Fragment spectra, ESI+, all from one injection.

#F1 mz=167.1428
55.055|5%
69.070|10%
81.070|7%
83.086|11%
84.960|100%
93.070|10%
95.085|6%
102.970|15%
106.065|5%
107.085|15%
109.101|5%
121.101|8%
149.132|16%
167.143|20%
The ion is C11H19O+. Retention time: 4.4 min.

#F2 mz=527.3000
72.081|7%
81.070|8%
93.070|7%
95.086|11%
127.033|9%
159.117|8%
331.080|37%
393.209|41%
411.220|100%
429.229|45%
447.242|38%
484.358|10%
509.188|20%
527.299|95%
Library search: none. No confident formula. Small ions: 159.117 C12H15+, 95.086 C7H11+, 93.070 C7H9+, 81.070 C6H9+, 72.081 C4H10N+. Retention time: 4.6 min.

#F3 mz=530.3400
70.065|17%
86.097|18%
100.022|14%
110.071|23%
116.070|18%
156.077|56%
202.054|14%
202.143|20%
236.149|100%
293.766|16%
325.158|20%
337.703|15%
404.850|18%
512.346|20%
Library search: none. No confident formula. Small ions: 156.077 C6H10N3O2+, 116.070 C5H10NO2+, 110.071 C5H8N3+, 86.097 C5H12N+, 70.065 C4H8N+. Often a marker: 110.071 (histidine immonium), 86.097 (leucine or isoleucine immonium), 70.065 (proline immonium); isomers are possible. Retention time: 4.5 min.

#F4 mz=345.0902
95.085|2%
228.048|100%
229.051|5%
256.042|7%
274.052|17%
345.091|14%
Likely formula C17H16N2O4S ([M+H]+, ion C17H17N2O4S+). This scan alone may not settle the call. Confidence 0.75. Retention time: 4.4 min.
Annotated peaks: 228.048 C13H10NOS+; 256.042 C14H10NO2S+; 274.052 C14H12NO3S+; 345.091 C17H17N2O4S+ (precursor)

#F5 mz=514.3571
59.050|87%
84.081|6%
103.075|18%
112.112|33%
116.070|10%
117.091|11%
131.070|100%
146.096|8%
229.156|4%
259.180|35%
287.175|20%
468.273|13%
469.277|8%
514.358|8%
Ion formula probably C24H52NO10+. Confidence 0.82. Retention time: 4.6 min.
Annotated peaks: 59.050 C3H7O+; 103.075 C5H11O2+; 117.091 C6H13O2+; 131.070 C6H11O3+; 514.358 C24H52NO10+ (precursor)

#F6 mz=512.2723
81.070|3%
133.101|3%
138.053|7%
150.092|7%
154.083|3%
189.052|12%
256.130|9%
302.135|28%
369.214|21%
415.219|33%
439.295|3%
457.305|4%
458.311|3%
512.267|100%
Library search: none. No confident formula. Small ions: 150.092 C9H12NO+, 133.101 C10H13+, 81.070 C6H9+. Retention time: 4.5 min.

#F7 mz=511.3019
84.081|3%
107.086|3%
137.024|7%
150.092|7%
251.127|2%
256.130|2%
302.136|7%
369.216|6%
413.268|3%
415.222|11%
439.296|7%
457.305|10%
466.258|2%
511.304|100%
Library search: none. No confident formula. Small ions: 150.092 C9H12NO+, 107.086 C8H11+, 84.081 C5H10N+. Often a marker: 84.081 (lysine or pipecolate immonium); isomers are possible. Retention time: 4.5 min.

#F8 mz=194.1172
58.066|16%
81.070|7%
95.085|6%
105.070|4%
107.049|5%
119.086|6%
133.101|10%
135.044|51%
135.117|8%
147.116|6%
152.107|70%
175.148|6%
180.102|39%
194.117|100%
Ion formula probably C11H16NO2+. Confidence 0.74. Retention time: 4.6 min.
Annotated peaks: 58.066 C3H8N+; 81.070 C6H9+; 95.085 C7H11+; 105.070 C8H9+; 107.049 C7H7O+; 119.086 C9H11+; 133.101 C10H13+; 135.044 C8H7O2+; 135.117 C10H15+; 152.107 C9H14NO+; 180.102 C10H14NO2+; 194.117 C11H16NO2+ (precursor)

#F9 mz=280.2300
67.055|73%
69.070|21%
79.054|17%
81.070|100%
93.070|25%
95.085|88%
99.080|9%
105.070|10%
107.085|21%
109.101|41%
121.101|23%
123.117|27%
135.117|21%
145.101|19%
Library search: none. No confident formula. Small ions: 79.054 C6H7+, 69.070 C5H9+, 67.055 C5H7+. Retention time: 4.4 min.

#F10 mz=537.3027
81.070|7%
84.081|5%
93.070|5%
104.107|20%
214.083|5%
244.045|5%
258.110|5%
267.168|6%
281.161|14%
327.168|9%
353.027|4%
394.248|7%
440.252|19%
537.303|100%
Ion formula probably C28H42N4NaO5+. Another ion of the same compound would help confirm this. Confidence 0.73. Retention time: 4.7 min.
Annotated peaks: 81.070 C6H9+; 84.081 C5H10N+; 93.070 C7H9+; 104.107 C5H14NO+; 214.083 C11H13NNaO2+; 244.045 C10H9N2NaO4+•; 258.110 C13H17NNaO3+; 267.168 C12H24N2NaO3+; 440.252 C23H35N3NaO4+; 537.303 C28H42N4NaO5+ (precursor)

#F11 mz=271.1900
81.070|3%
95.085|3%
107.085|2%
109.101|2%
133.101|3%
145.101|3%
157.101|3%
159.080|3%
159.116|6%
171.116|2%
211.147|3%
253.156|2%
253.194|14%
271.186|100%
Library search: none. No confident formula. Small ions: 109.101 C8H13+, 107.085 C8H11+, 95.085 C7H11+, 81.070 C6H9+. Retention time: 4.7 min.

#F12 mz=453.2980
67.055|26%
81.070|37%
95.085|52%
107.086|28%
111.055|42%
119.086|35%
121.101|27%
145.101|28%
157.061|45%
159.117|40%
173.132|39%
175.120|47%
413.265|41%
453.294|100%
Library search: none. No confident formula. Small ions: 173.132 C13H17+, 159.117 C12H15+, 157.061 C6H9N2O3+, 145.101 C11H13+, 121.101 C9H13+, 119.086 C9H11+, 111.055 C5H7N2O+, 107.086 C8H11+, 95.085 C7H11+, 81.070 C6H9+, 67.055 C5H7+. Retention time: 4.4 min.

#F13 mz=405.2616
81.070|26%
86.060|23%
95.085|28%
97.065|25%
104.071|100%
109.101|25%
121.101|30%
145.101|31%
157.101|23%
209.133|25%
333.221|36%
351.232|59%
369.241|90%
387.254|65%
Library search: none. No confident formula. Losses from the precursor: 2 H2O to 369.241. Small ions: 157.101 C12H13+, 145.101 C11H13+, 121.101 C9H13+, 109.101 C8H13+, 104.071 C4H10NO2+, 97.065 C6H9O+, 95.085 C7H11+, 86.060 C4H8NO+, 81.070 C6H9+. Retention time: 4.5 min.

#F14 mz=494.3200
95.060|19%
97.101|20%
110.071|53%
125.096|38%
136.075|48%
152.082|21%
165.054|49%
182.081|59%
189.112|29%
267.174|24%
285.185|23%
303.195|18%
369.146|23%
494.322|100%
Ion formula probably C26H44N3O6+. Confidence 0.56. Retention time: 4.4 min.
Structure candidates for C26H43N3O6 [M+H]+, most likely first: CC(=O)N(C(=O)CCCCCCCCCCCCCCCCC(=O)O)C(Cc1cnc[nH]1)C(=O)O (in silico) 0.12; not listed 0.88
Annotated peaks: 95.060 C5H7N2+; 97.101 C7H13+; 110.071 C5H8N3+; 125.096 C8H13O+; 136.075 C8H10NO+; 152.082 C7H10N3O+; 165.054 C9H9O3+; 182.081 C9H12NO3+; 189.112 C9H17O4+; 267.174 C19H23O+; 285.185 C19H25O2+; 303.195 C19H27O3+; 494.322 C26H44N3O6+ (precursor)

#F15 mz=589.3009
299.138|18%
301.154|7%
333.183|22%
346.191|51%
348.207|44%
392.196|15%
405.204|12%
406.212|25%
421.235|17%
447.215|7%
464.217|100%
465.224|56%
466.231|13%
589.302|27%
Likely formula C33H40N4O6 ([M+H]+, ion C33H41N4O6+). Likely class: Tetrapyrroles and derivatives. Confidence 0.85. Retention time: 4.3 min.
Structure candidates for C33H40N4O6 [M+H]+, most likely first: CC=C1C(=CC2=NC(=Cc3[nH]c(CC4NC(=O)C(CC)=C4C)c(C)c3CCC(=O)O)C(CCC(=O)O)=C2C)NC(=O)C1C (in silico) 0.10; not listed 0.90
Annotated peaks: 299.138 C17H19N2O3+; 301.154 C17H21N2O3+; 333.183 C21H23N3O+•; 346.191 C22H24N3O+; 348.207 C22H26N3O+; 392.196 C23H26N3O3+; 406.212 C24H28N3O3+; 447.215 C28H31O5+; 464.217 C26H30N3O5+; 465.224 C26H31N3O5+•; 589.302 C33H41N4O6+ (precursor)

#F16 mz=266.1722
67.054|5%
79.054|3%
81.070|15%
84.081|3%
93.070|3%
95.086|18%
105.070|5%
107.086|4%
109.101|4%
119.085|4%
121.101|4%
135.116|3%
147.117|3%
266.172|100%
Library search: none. No confident formula. Small ions: 109.101 C8H13+, 95.086 C7H11+, 84.081 C5H10N+, 81.070 C6H9+, 67.054 C5H7+. Often a marker: 84.081 (lysine or pipecolate immonium); isomers are possible. Retention time: 4.3 min.

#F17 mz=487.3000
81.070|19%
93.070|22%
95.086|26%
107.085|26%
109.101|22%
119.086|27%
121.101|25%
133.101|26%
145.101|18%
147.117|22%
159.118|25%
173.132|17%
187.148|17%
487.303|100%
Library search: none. Tentative formulas, best first: C24H43N2O8+ (94% of fragment height). If C24H43N2O8+: peaks explained: 187.148 C14H19+, 173.132 C13H17+, 159.118 C12H15+, 147.117 C11H15+, 145.101 C11H13+, 133.101 C10H13+, 121.101 C9H13+, 119.086 C9H11+, 109.101 C8H13+, 107.085 C8H11+, 95.086 C7H11+, 93.070 C7H9+, 81.070 C6H9+. Retention time: 4.3 min.

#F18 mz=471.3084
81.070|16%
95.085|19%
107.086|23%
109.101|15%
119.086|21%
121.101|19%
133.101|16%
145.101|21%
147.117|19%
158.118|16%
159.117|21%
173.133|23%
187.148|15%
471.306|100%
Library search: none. No confident formula. Small ions: 173.133 C13H17+, 159.117 C12H15+, 158.118 C8H16NO2+, 147.117 C11H15+, 145.101 C11H13+, 133.101 C10H13+, 121.101 C9H13+, 119.086 C9H11+, 109.101 C8H13+, 107.086 C8H11+, 95.085 C7H11+, 81.070 C6H9+. Retention time: 4.4 min.

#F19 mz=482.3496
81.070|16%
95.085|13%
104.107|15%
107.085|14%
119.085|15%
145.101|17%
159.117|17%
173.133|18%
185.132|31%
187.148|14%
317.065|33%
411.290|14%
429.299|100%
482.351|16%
Likely formula C27H44O6 ([M+NH4]+, ion C27H48NO6+). Likely class: Steroids and steroid derivatives. This scan alone may not settle the call. Confidence 0.83. Retention time: 4.5 min.
Structure candidates for C27H44O6 [M+NH4]+, most likely first: Ecdysone, CC(C(O)CCC(C)(C)O)C1CCC2(O)C3=CC(=O)C4CC(O)C(O)CC4(C)C3CCC12C 0.11; CC(=CCCC(C)C1CCC2C3C(O)C(O)C4CC(O)CCC4(C)C3CC(O)C12C)C(=O)O 0.03; CC(CCCC(C)C1CCC2C3C(CCC12C)C1(C)CCC(O)(O)CC1=CC3(O)O)C(=O)O 0.03; not listed 0.83
Annotated peaks: 81.070 C6H9+; 95.085 C7H11+; 107.085 C8H11+; 119.085 C9H11+; 145.101 C11H13+; 159.117 C12H15+; 173.133 C13H17+; 185.132 C14H17+; 187.148 C14H19+; 411.290 C27H39O3+; 429.299 C27H41O4+; 482.351 C27H48NO6+ (precursor)

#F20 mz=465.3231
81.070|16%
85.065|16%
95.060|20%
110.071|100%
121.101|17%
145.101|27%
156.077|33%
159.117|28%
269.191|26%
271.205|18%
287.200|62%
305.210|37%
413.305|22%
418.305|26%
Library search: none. No confident formula. Small ions: 159.117 C12H15+, 156.077 C6H10N3O2+, 145.101 C11H13+, 121.101 C9H13+, 110.071 C5H8N3+, 95.060 C5H7N2+, 85.065 C5H9O+, 81.070 C6H9+. Often a marker: 110.071 (histidine immonium); isomers are possible. Retention time: 4.4 min.

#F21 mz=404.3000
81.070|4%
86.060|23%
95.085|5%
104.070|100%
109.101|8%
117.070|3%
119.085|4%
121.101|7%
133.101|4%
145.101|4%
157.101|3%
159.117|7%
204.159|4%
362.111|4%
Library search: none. Tentative formulas, best first: C21H42NO6+ (93% of fragment height). If C21H42NO6+: main product ions: 159.117 C12H15+, 145.101 C11H13+, 133.101 C10H13+, 121.101 C9H13+, 109.101 C8H13+, 95.085 C7H11+, 81.070 C6H9+. Retention time: 4.4 min.

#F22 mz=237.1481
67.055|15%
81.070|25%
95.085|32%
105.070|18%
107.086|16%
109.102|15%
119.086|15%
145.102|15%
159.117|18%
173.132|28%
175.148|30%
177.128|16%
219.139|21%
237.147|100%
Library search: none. No confident formula. Losses from the precursor: C2H4O2 to 177.128, CH2O2 + H2O to 173.132. Small ions: 173.132 C13H17+, 159.117 C12H15+, 145.102 C11H13+, 119.086 C9H11+, 109.102 C8H13+, 107.086 C8H11+, 105.070 C8H9+, 95.085 C7H11+, 81.070 C6H9+, 67.055 C5H7+. Retention time: 4.6 min.

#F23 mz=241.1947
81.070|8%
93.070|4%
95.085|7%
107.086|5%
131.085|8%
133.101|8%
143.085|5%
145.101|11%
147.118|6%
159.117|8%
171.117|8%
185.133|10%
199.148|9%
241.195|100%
Likely formula C18H28O2 ([M+H-2H2O]+, ion C18H25+). Confidence 0.80. Retention time: 4.4 min.
Structure candidates, most likely first: 19 norandrosterone, CC12CCC3C4CCC(O)CC4CCC3C1CCC2=O as [M+H-2H2O]+ 0.26; CC1=C2CCC3C4=C(CCC3C2CC1)CC(O)CC4 as [M+H-H2O]+ 0.08; CC12CCC3C4=C(CCCC4)CCC3C1CCC2=O as [M+H-H2O]+ 0.03; not listed 0.63
Annotated peaks: 81.070 C6H9+; 93.070 C7H9+; 95.085 C7H11+; 107.086 C8H11+; 131.085 C10H11+; 133.101 C10H13+; 143.085 C11H11+; 145.101 C11H13+; 147.118 C11H15+; 159.117 C12H15+; 171.117 C13H15+; 185.133 C14H17+; 199.148 C15H19+; 241.195 C18H25+ (precursor)

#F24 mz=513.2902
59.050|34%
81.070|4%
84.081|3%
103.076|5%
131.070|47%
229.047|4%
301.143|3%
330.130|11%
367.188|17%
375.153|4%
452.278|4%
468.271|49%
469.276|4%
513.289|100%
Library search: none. No confident formula. Losses from the precursor: CH3NO to 468.271. Small ions: 103.076 C5H11O2+, 84.081 C5H10N+, 81.070 C6H9+, 59.050 C3H7O+. Retention time: 4.6 min.

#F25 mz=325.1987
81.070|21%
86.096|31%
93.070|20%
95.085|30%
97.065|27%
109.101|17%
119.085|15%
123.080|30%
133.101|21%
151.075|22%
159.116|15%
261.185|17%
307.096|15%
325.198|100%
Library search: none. No confident formula. Small ions: 159.116 C12H15+, 133.101 C10H13+, 123.080 C8H11O+, 119.085 C9H11+, 109.101 C8H13+, 97.065 C6H9O+, 95.085 C7H11+, 93.070 C7H9+, 86.096 C5H12N+, 81.070 C6H9+. Often a marker: 86.096 (leucine or isoleucine immonium); isomers are possible. Retention time: 4.5 min.

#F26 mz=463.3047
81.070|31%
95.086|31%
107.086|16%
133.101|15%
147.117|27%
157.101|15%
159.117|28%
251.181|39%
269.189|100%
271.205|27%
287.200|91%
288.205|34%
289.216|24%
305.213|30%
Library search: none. No confident formula. Small ions: 159.117 C12H15+, 157.101 C12H13+, 147.117 C11H15+, 133.101 C10H13+, 107.086 C8H11+, 95.086 C7H11+, 81.070 C6H9+. Retention time: 4.5 min.

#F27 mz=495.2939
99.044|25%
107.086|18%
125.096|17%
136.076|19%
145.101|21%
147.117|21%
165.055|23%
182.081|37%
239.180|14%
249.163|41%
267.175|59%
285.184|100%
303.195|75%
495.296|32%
Likely formula C27H42O8 ([M+H]+, ion C27H43O8+). Likely class: Steroids and steroid derivatives. This scan alone may not settle the call. Confidence 0.82. Retention time: 4.4 min.
Annotated peaks: 99.044 C5H7O2+; 107.086 C8H11+; 125.096 C8H13O+; 145.101 C11H13+; 147.117 C11H15+; 165.055 C9H9O3+; 239.180 C18H23+; 249.163 C19H21+; 267.175 C19H23O+; 285.184 C19H25O2+; 303.195 C19H27O3+; 495.296 C27H43O8+ (precursor)

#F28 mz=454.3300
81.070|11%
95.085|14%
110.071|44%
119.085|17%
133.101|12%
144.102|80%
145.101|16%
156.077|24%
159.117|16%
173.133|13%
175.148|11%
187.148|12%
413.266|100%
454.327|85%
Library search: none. No confident formula. Small ions: 173.133 C13H17+, 159.117 C12H15+, 156.077 C6H10N3O2+, 145.101 C11H13+, 144.102 C7H14NO2+, 133.101 C10H13+, 119.085 C9H11+, 110.071 C5H8N3+, 95.085 C7H11+, 81.070 C6H9+. Often a marker: 110.071 (histidine immonium); isomers are possible. Retention time: 4.3 min.

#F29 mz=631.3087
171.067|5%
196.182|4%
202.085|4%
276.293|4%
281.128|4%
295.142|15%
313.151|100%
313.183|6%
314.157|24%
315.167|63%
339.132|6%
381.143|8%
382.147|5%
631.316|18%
Ion formula probably C33H44N4NaO7+. Confidence 0.63. Retention time: 4.5 min.
Annotated peaks: 171.067 C9H7N4+; 202.085 C12H12NO2+; 281.128 C17H17N2O2+; 295.142 C16H20N2NaO2+; 339.132 C17H20N2NaO4+; 631.316 C33H44N4NaO7+ (precursor)

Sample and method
Organism or sample type: Mus musculus
MS platform: Q Exactive
Method: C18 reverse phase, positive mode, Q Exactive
Material: stool
Latitude and longitude as deposited: 42.06 N, 87.67 W
Sleep: ad libitum
Strain: C57BL/6N
Extract: methanol-water (1:1)
Treatment: BBS (control)
Time: pre sleep deprivation
Dataset: ONR Primary - Stool
Accession: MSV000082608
